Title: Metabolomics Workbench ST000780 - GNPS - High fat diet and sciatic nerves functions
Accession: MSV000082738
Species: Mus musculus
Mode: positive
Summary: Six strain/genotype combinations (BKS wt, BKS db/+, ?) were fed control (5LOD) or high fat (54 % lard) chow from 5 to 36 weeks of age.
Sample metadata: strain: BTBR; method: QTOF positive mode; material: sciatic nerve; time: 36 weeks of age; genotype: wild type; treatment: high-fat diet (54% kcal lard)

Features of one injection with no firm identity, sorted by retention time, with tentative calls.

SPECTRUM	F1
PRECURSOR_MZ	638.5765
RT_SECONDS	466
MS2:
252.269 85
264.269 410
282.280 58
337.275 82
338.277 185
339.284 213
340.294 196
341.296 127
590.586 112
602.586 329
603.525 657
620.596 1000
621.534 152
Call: Tentative composition C39H76NO5+.

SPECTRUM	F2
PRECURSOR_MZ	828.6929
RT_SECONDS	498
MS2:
252.268 88 "C17H34N+"
264.268 199 "C18H34N+"
282.279 75 "C18H36NO+"
366.373 41 "C24H48NO+"
384.383 109 "C24H50NO2+"
618.614 253 "C45H78+•"
630.612 621 "C46H78+•"
632.631 233 "C42H82NO2+"
648.623 955 "C46H80O+•"
666.636 156 "C42H84NO4+"
808.083 52
810.674 1000
811.877 69
812.300 61
812.544 101
812.764 88
812.979 75
828.686 194 "C48H94NO9+ precursor"
Call: Composition C48H94NO9+; not identified further. Class: Sphingolipids. Estimated probability 1.00.

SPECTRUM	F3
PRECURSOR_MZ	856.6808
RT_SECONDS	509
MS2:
184.074 138 "C5H15NO4P+"
676.659 251 "C44H86NO3+"
694.670 385 "C44H88NO4+"
821.704 18
838.702 18
856.680 1000 "C49H95NO8P+ precursor"
Call: C49H95NO8P+; most likely C49H94NO8P as [M+H]+. No structure assigned. Estimated probability 0.73.

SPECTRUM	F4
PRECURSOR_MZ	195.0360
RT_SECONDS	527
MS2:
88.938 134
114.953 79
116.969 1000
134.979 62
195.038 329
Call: Likely inorganic or metal-containing ion. Estimated probability 0.80.

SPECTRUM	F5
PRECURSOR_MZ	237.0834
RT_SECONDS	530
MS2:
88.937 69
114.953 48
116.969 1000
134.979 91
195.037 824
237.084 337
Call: Likely calcium adduct ion: CaC8H21O3S+. Estimated probability 0.93.

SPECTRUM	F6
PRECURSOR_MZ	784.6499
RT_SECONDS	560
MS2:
184.073 31 "C9H12O4+•"
264.268 86 "C18H34N+"
321.209 50 "C22H27NO+•"
337.241 46 "C23H31NO+•"
504.343 87 "C30H48O6+•"
586.589 33 "C40H76NO+"
590.452 191 "C36H62O6+•"
591.454 12
600.471 16
604.600 131 "C40H78NO2+"
622.609 15
689.645 13
696.587 56 "C49H76O2+•"
702.613 18
725.516 13
766.655 283
784.648 1000 "C49H86NO6+ precursor"
Call: Tentative composition C49H86NO6+. A better scan would help confirm this. Estimated probability 0.64.

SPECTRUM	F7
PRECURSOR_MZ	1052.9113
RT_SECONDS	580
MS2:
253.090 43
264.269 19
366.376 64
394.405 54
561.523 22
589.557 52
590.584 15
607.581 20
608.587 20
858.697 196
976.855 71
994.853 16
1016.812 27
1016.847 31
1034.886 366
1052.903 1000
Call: Tentative composition C63H122NO10+. A better scan would help confirm this.

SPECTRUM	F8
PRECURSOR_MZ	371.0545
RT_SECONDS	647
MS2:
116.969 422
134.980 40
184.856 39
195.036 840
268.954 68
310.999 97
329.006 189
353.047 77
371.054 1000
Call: Likely metal adduct ion. Estimated probability 0.78.

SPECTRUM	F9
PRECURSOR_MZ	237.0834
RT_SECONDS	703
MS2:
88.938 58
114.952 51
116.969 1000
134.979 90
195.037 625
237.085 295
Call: Likely calcium adduct ion: CaC8H21O3S+. Estimated probability 0.93.

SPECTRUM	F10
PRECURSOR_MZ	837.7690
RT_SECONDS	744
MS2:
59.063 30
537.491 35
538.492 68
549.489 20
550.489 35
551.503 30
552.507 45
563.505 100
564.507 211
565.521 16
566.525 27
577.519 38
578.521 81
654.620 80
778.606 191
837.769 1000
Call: Tentative composition C51H101N2O6+. Another ion of the same compound would help confirm this.

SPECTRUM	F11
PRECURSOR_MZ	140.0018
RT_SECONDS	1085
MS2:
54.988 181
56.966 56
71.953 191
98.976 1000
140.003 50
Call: Likely inorganic or metal-containing ion. Estimated probability 0.80.

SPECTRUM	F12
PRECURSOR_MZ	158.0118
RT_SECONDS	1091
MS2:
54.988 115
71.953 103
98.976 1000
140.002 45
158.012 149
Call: Likely inorganic or metal-containing ion. Estimated probability 0.80.

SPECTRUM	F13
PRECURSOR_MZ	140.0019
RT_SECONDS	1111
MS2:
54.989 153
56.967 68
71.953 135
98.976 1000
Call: Likely inorganic or metal-containing ion. Estimated probability 0.80.
